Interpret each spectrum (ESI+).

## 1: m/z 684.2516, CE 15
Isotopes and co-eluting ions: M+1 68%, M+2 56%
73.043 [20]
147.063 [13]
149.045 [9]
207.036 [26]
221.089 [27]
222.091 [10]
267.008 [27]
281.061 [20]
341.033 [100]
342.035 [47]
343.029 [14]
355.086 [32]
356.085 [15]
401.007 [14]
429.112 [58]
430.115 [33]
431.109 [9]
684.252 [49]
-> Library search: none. Ranked ion formulas (unconfirmed): C31H42NO16+ 0.13. It comes off at 0.8 min.

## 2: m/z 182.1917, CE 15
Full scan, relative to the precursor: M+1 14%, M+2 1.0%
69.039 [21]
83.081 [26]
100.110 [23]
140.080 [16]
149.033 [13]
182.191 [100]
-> Best ion formula, uncertain: C12H24N+. It comes off at 0.8 min.

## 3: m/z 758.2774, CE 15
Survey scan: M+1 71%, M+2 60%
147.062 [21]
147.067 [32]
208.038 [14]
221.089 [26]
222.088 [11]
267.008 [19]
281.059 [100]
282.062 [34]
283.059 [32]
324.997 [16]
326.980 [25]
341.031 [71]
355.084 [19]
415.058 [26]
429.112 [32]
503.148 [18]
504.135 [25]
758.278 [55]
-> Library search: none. Ranked ion formulas (unconfirmed): C41H44NO13+ 0.14. It comes off at 1.0 min.

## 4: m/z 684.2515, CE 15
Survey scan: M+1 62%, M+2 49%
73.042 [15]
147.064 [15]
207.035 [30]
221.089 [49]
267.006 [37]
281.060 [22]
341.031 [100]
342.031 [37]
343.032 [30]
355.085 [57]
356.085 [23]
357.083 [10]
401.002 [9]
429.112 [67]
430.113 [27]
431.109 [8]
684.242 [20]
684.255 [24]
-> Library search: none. Ranked ion formulas (unconfirmed): C31H42NO16+ 0.19. It comes off at 1.6 min.

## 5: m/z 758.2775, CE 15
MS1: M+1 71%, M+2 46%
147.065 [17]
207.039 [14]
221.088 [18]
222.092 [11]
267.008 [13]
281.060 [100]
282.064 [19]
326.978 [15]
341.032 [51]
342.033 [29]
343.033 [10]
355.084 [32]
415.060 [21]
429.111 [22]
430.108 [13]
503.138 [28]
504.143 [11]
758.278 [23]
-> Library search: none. Ranked ion formulas (unconfirmed): C41H44NO13+ 0.16. It comes off at 1.7 min.

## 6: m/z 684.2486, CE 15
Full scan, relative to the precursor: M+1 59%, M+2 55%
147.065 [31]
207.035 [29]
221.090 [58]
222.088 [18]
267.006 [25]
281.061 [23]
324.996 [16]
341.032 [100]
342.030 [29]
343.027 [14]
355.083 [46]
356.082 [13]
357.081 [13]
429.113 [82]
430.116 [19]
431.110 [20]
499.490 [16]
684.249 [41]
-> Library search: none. Ranked ion formulas (unconfirmed): C31H42NO16+ 0.32. It comes off at 2.3 min.

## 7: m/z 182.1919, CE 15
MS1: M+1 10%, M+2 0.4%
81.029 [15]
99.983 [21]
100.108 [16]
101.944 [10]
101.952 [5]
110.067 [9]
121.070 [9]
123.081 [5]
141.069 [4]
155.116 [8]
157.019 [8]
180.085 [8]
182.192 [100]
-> The ion is C12H24N+. This scan alone may not settle the call. It comes off at 2.7 min.

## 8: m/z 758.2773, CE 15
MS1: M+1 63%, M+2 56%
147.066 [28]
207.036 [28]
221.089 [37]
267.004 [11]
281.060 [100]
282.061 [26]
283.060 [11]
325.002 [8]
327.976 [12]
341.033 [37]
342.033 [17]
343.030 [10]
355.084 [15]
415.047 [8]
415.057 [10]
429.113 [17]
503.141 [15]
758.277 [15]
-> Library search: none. Ranked ion formulas (unconfirmed): C41H44NO13+ 0.12. It comes off at 2.9 min.

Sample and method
MS platform: Waters SYNAPT G2-S
